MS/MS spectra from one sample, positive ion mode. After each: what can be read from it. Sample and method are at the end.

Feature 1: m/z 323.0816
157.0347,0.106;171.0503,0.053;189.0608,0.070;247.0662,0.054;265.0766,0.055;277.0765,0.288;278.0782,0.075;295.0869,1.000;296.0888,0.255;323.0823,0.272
Precursor loses CO to 295.0869, CH2O2 to 277.0765. Ranked ion formulas (unconfirmed): C13H15N4O4S+ 0.19. RT = 0.3 min

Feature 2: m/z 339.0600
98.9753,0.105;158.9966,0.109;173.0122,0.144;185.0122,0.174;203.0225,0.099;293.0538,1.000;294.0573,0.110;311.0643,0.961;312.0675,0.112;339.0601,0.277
Likely metal adduct ion. Confidence 0.72. RT = 0.3 min

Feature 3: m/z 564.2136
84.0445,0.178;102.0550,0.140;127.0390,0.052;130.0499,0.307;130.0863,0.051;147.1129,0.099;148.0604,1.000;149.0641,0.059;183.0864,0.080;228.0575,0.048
By mass alone: 130.0499 C5H8NO3+, 102.0550 C4H8NO2+, 84.0445 C4H6NO+. RT = 0.3 min

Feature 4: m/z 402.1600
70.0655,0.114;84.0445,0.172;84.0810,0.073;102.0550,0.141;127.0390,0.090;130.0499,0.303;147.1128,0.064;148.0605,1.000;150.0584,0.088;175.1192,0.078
By mass alone: 130.0499 C5H8NO3+, 102.0550 C4H8NO2+, 84.0810 C5H10N+, 84.0445 C4H6NO+, 70.0655 C4H8N+. RT = 0.3 min

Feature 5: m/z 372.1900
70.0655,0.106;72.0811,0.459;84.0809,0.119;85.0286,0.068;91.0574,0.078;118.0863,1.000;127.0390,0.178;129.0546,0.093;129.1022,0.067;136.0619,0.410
By mass alone: 118.0863 C5H12NO2+, 85.0286 C4H5O2+, 84.0809 C5H10N+, 72.0811 C4H10N+, 70.0655 C4H8N+. RT = 0.4 min

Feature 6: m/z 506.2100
69.0338,0.195 [C4H5O+];81.0337,0.197 [C5H5O+];85.0285,0.347 [C4H5O2+];109.0285,0.222 [C6H5O2+];127.0390,1.000 [C6H7O3+];129.0546,0.265 [C6H9O3+];165.0548,0.193 [C9H9O3+];182.0813,0.280 [C9H12NO3+];199.0601,0.181 [C9H11O5+];255.1076,0.179 [C9H19O8+]
Ion formula probably C18H36NO15+. Confidence 0.78. RT = 0.4 min

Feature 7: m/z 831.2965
69.0338,0.234 [C4H5O+];85.0285,0.498 [C4H5O2+];97.0285,0.113 [C5H5O2+];127.0390,0.252 [C6H7O3+];129.0546,0.203 [C6H9O3+];145.0495,0.338 [C6H9O4+];147.0652,0.190 [C6H11O4+];163.0601,0.116 [C6H11O5+];165.0758,0.230 [C6H13O5+];183.0863,1.000 [C6H15O6+]
Likely formula C30H54O26 ([M+H]+, ion C30H55O26+). Confidence 0.74. RT = 0.4 min

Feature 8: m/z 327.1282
69.0338,0.182 [C4H5O+];81.0337,0.240 [C5H5O+];85.0285,0.268 [C4H5O2+];97.0285,0.107 [C5H5O2+];99.0441,0.161 [C5H7O2+];109.0285,0.279 [C6H5O2+];111.0441,0.122 [C6H7O2+];127.0390,1.000 [C6H7O3+];129.0546,0.251 [C6H9O3+ (C6H14O7 lost)];199.0600,0.135 [C9H11O5+ (C3H12O5 lost)]
The ion is C12H23O10+. Likely class: Fatty Acyls. Confidence 1.00. RT = 0.4 min.
Structure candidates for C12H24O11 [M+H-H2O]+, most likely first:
- 0.28 maltitol, OCC(O)C(O)C(OC1OC(CO)C(O)C(O)C1O)C(O)CO
- 0.03 alpha-Galf-(1->2)-Gal-OH, OCC(O)C(O)C(O)C(CO)OC1OC(C(O)CO)C(O)C1O
- 0.69 something else

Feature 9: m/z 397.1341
69.0338,0.122 [C4H5O+];81.0337,0.226 [C5H5O+];85.0285,0.311 [C4H5O2+];97.0285,0.127 [C5H5O2+];99.0441,0.120 [C5H7O2+];109.0285,0.278 [C6H5O2+];115.0390,0.128 [C5H7O3+];127.0390,1.000 [C6H7O3+];175.0602,0.137 [C7H11O5+];199.0600,0.130 [C9H11O5+ (C6H14O7 lost)]
Likely formula C15H24O12 ([M+H]+, ion C15H25O12+). Confidence 0.71. RT = 0.4 min

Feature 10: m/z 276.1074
72.0811,0.073 [C4H10N+];84.0445,0.101 [C4H6NO+ (C7H12O6 lost)];98.0601,0.068 [C5H8NO+ (C6H10O6 lost)];126.0550,0.282 [C6H8NO2+ (C5H10O5 lost)];138.0550,1.000 [C7H8NO2+ (C4H10O5 lost)];139.0585,0.084;144.0656,0.227 [C6H10NO3+ (C5H8O4 lost)];159.1129,0.108;168.0656,0.182 [C8H10NO3+ (C3H8O4 lost)];186.0761,0.119 [C8H12NO4+ (C3H6O3 lost)]
[M+H-H2O]+ of C11H19NO8, probably N-Acetylmuramic Acid, CC(=O)NC1C(O)OC(CO)C(O)C1OC(C)C(=O)O. Confidence 0.75. RT = 0.4 min.
Structure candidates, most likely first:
- 0.75 N-Acetylmuramic Acid, CC(=O)NC1C(O)OC(CO)C(O)C1OC(C)C(=O)O as [M+H-H2O]+
- 0.13 CC(O)=NC1C2OCC(O2)C(O)C1OC(C)C(=O)O as [M+H]+
- 0.12 something else

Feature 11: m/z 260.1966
72.0811,0.193 [C4H10N+ (C8H16N2O3 lost)];84.0809,1.000 [C5H10N+ (C7H16N2O3 lost)];86.0965,0.672 [C5H12N+ (C7H14N2O3 lost)];129.1022,0.253 [C6H13N2O+ (C6H13NO2 lost)];130.0499,0.104 [C5H8NO3+ (C7H18N2 lost)];143.1179,0.210 [C7H15N2O+ (C5H11NO2 lost)];147.0763,0.185 [C5H11N2O3+ (C7H15N lost)];147.1127,0.150 [C6H15N2O2+ (C6H11NO lost)];243.1701,0.130 [C12H23N2O3+ (NH3 lost)];260.1965,0.281 [precursor]
Likely H-Lys-Leu-OH, CC(C)CC(NC(=O)C(N)CCCCN)C(=O)O or a close isomer (C12H25N3O3, [M+H]+). Confidence 0.73. RT = 0.4 min.
Structure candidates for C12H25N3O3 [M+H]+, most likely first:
- 0.09 Lysyl-Isoleucine, CCC(C)C(NC(=O)C(N)CCCCN)C(=O)O
- 0.05 isoleucyl-lysine, CCC(C)C(N)C(=O)NC(CCCCN)C(=O)O
- 0.05 H-Lys-Leu-OH, CC(C)CC(NC(=O)C(N)CCCCN)C(=O)O
- 0.03 6-amino-2-(2-aminohexanoylamino)hexanoic acid, CCCCC(N)C(=O)NC(CCCCN)C(=O)O
- 0.78 something else

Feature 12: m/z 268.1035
110.0713,0.251 [C5H8N3+ (C5H6N2O4 lost)];136.0618,1.000 [C5H6N5+ protonated adenine];137.0458,0.266 [C5H5N4O+ (C5H9NO3 lost)];137.0658,0.051;156.0770,0.028;164.0706,0.050;182.0813,0.027;208.0605,0.178;251.1500,0.032;268.1030,0.073 [precursor]
[M+H]+ of C10H13N5O4, probably Adenosine, Nc1ncnc2c1ncn2C1OC(CO)C(O)C1O. Confidence 0.72. RT = 0.4 min.
Structure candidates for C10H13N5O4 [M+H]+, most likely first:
- 0.72 Adenosine, Nc1ncnc2c1ncn2C1OC(CO)C(O)C1O
- 0.28 something else

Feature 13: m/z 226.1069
55.0548,0.264 [C4H7+ (C7H9NO4 lost)];83.0493,0.120 [C5H7O+ (C6H9NO3 lost)];84.0809,0.193 [C5H10N+ (C6H6O4 lost)];101.0598,0.594 [C5H9O2+ (C6H7NO2 lost)];108.0444,0.456 [C6H6NO+ (C5H10O3 lost)];120.0808,0.107 [C8H10N+ (C3H6O4 lost)];126.0550,0.955 [C6H8NO2+ (C5H8O2 lost)];179.1180,0.061;208.0966,0.127 [C11H14NO3+ (H2O lost)];226.1072,1.000 [precursor]
Likely formula C11H15NO4 ([M+H]+, ion C11H16NO4+). Confidence 0.79. RT = 0.4 min.
Structure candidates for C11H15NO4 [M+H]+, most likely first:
- 0.24 5-(3-hydroxy-2-methyl-4-oxo-1-pyridinyl)pentanoic acid, Cc1c(O)c(=O)ccn1CCCCC(=O)O
- 0.76 something else

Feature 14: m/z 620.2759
85.0285,0.168 [C4H5O2+];86.0965,0.808 [C5H12N+];97.0285,0.116 [C5H5O2+];109.0284,0.114 [C6H5O2+];127.0390,0.566 [C6H7O3+];129.0547,0.096 [C6H9O3+];132.1019,1.000 [C6H14NO2+];199.0596,0.091 [C9H11O5+];217.0710,0.088 [C9H13O6+];255.1079,0.098 [C9H19O8+]
Ion formula probably C24H46NO17+. Confidence 0.74. RT = 0.4 min

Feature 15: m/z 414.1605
69.0339,0.120 [C4H5O+];81.0337,0.164 [C5H5O+];85.0286,0.277 [C4H5O2+];97.0284,0.164 [C5H5O2+];109.0285,0.199 [C6H5O2+];115.0390,0.142 [C5H7O3+];127.0390,1.000 [C6H7O3+];157.0497,0.128 [C7H9O4+];175.0601,0.213 [C7H11O5+];199.0601,0.155 [C9H11O5+]
Likely formula C15H24O12 ([M+NH4]+, ion C15H28NO12+). Confidence 0.80. RT = 0.4 min

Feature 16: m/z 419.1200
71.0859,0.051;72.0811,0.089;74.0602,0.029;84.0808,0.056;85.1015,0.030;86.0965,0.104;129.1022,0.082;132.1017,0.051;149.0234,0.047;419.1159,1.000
By mass alone: 86.0965 C5H12N+, 85.1015 C6H13+, 84.0808 C5H10N+, 74.0602 C3H8NO+, 72.0811 C4H10N+, 71.0859 C5H11+. Ranked ion formulas (unconfirmed): C18H19N4O8+ 0.14. RT = 0.4 min

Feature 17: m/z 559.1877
69.0338,0.111 [C4H5O+];81.0337,0.195 [C5H5O+];85.0285,0.502 [C4H5O2+];97.0285,0.207 [C5H5O2+];99.0441,0.098 [C5H7O2+];109.0285,0.240 [C6H5O2+];127.0390,1.000 [C6H7O3+];145.0496,0.256 [C6H9O4+];199.0600,0.153 [C9H11O5+];217.0704,0.092 [C9H13O6+]
Likely formula C21H34O17 ([M+H]+, ion C21H35O17+). Confidence 0.75. RT = 0.4 min

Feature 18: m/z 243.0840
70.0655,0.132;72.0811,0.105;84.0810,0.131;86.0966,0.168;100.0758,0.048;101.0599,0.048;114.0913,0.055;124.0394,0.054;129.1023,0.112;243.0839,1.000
By mass alone: 84.0810 C5H10N+, 72.0811 C4H10N+, 70.0655 C4H8N+. RT = 0.4 min

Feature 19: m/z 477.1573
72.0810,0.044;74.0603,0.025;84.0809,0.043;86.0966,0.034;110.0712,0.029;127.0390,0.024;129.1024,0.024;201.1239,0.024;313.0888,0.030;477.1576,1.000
By mass alone: 86.0966 C5H12N+, 84.0809 C5H10N+, 74.0603 C3H8NO+, 72.0810 C4H10N+. RT = 0.4 min

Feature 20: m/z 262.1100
69.0339,0.169 [C4H5O+ (C7H15NO3S lost)];71.0495,0.114 [C4H7O+ (C7H13NO3S lost)];84.0809,0.116 [C5H10N+ (C6H10O4S lost)];86.0966,0.749 [C5H12N+ (C6H8O4S lost)];99.0441,0.940 [C5H7O2+ (C6H13NO2S lost)];101.0598,0.103 [C5H9O2+ (C6H11NO2S lost)];118.0862,0.119 [C5H12NO2+ (C6H8O2S lost)];148.0605,0.144 [C5H10NO4+ (C6H10S lost)];244.1000,0.192 [C11H18NO3S+ (H2O lost)];262.1106,1.000 [precursor]
Ion formula probably C11H20NO4S+. Confidence 0.74. RT = 0.4 min

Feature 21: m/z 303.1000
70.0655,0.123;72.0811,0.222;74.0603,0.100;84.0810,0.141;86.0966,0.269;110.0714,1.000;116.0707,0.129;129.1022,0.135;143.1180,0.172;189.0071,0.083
By mass alone: 116.0707 C5H10NO2+, 86.0966 C5H12N+, 84.0810 C5H10N+, 74.0603 C3H8NO+, 72.0811 C4H10N+, 70.0655 C4H8N+. RT = 0.5 min

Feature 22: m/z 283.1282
56.0500,0.099 [C3H6N+];70.0655,0.083 [C4H8N+];74.0604,1.000 [C3H8NO+];84.0810,0.095 [C5H10N+ (C8H9NO5 lost)];136.0758,0.278 [C8H10NO+ (C5H9NO4 lost)];165.0548,0.232 [C9H9O3+ (C4H10N2O2 lost)];182.0813,0.576 [C9H12NO3+ (C4H7NO2 lost)];237.1237,0.127 [C12H17N2O3+ (CH2O2 lost)];265.1172,0.073 [C13H17N2O4+ (H2O lost)];283.1288,0.360 [precursor]
Likely Thr-Tyr, CC(O)C(N)C(=O)NC(Cc1ccc(O)cc1)C(=O)O or a close isomer (C13H18N2O5, [M+H]+). Confidence 0.75. RT = 0.5 min.
Structure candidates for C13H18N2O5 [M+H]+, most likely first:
- 0.75 Thr-Tyr, CC(O)C(N)C(=O)NC(Cc1ccc(O)cc1)C(=O)O
- 0.25 something else

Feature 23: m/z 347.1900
72.0811,0.806 [C4H10N+];74.0603,0.232 [C3H8NO+];84.0810,0.209 [C5H10N+];86.0966,1.000 [C5H12N+];129.1021,0.206 [C6H13N2O+];130.0499,0.309 [C5H8NO3+];147.0764,0.462 [C5H11N2O3+];171.1494,0.345 [C9H19N2O+ (C5H8N2O5 lost)];173.1286,0.632 [C8H17N2O2+ (C6H10N2O4 lost)];187.1441,0.312 [C9H19N2O2+ (C5H8N2O4 lost)]
Likely formula C14H26N4O6 ([M+H]+, ion C14H27N4O6+). Confidence 0.94. RT = 0.5 min.
Structure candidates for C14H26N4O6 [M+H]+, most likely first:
- 0.08 Leu-Ser-Gln, CC(C)CC(N)C(=O)NC(CO)C(=O)NC(CCC(N)=O)C(=O)O
- 0.06 Ser-Leu-Gln, CC(C)CC(NC(=O)C(N)CO)C(=O)NC(CCC(N)=O)C(=O)O
- 0.86 something else

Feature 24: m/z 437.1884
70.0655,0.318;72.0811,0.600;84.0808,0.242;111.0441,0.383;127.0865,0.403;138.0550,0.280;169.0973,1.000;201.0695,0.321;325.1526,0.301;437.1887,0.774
By mass alone: 84.0808 C5H10N+, 72.0811 C4H10N+, 70.0655 C4H8N+. Ranked ion formulas (unconfirmed): C25H29N2O3S+ 0.15. RT = 0.5 min

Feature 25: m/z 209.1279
70.0655,0.261 [C4H8N+ (C7H9NO2 lost)];84.0810,0.230 [C5H10N+ (C6H7NO2 lost)];86.0966,0.638 [C5H12N+ (C6H5NO2 lost)];87.0442,0.684 [C4H7O2+ (C7H10N2 lost)];94.0652,0.229 [C6H8N+ (C5H9NO2 lost)];101.0598,0.259 [C5H9O2+ (C6H8N2 lost)];110.0601,0.471 [C6H8NO+ (C5H9NO lost)];123.0917,0.618 [C7H11N2+ (C4H6O2 lost)];182.0674,1.000;209.1286,0.542 [precursor]
Ion formula probably C11H17N2O2+. Confidence 0.53. RT = 0.5 min

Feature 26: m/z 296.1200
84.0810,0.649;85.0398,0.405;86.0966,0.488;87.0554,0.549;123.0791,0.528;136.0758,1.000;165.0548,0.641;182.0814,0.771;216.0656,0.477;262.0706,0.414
By mass alone: 87.0554 C3H7N2O+, 86.0966 C5H12N+, 85.0398 C3H5N2O+, 84.0810 C5H10N+. RT = 0.5 min

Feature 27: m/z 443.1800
60.0449,0.121 [C2H6NO+];69.0339,0.160 [C4H5O+];70.0655,0.135 [C4H8N+];99.0441,1.000 [C5H7O2+];129.0547,0.167 [C6H9O3+];129.1023,0.101 [C6H13N2O+];165.0759,0.107 [C6H13O5+];183.0863,0.108 [C6H15O6+];245.1014,0.117 [C11H17O6+ (C7H10N4O3 lost)];269.1125,0.099 [C12H17N2O5+ (C6H10N2O4 lost)]
Likely formula C18H26N4O9 ([M+H]+, ion C18H27N4O9+). A better scan would help confirm this. Confidence 0.77. RT = 0.5 min.
Structure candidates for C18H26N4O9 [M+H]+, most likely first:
- 0.15 NC(CO)C(=O)NC(CO)C(=O)NC(CO)C(=O)NC(Cc1ccc(O)cc1)C(=O)O (in silico)
- 0.85 something else

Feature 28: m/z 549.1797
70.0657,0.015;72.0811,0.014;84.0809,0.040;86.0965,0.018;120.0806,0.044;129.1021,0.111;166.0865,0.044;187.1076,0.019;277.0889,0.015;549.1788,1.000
By mass alone: 120.0806 C8H10N+, 86.0965 C5H12N+, 84.0809 C5H10N+, 72.0811 C4H10N+, 70.0657 C4H8N+. RT = 0.5 min

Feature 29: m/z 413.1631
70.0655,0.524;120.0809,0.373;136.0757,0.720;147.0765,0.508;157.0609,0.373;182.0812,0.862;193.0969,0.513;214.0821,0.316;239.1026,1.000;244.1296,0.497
By mass alone: 120.0809 C8H10N+, 70.0655 C4H8N+. RT = 0.5 min

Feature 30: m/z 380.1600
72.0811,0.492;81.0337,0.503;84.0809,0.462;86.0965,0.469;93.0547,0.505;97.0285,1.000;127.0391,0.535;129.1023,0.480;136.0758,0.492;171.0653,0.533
Ranked ion formulas (unconfirmed): C21H22N3O4+ 0.51. The first would be C21H21N3O4 as [M+H]+. If C21H22N3O4+: fragments: 171.0653 C8H11O4+, 136.0758 C8H10NO+, 129.1023 C6H13N2O+, 127.0391 C6H7O3+, 97.0285 C5H5O2+, 93.0547 C3H9O3+, 86.0965 C5H12N+, 84.0809 C5H10N+, 81.0337 C5H5O+, 72.0811 C4H10N+. RT = 0.5 min

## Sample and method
Species: Rattus norvegicus
Mass spectrometer: Q Exactive
Material: feces
Study: ONR RatStudy
MassIVE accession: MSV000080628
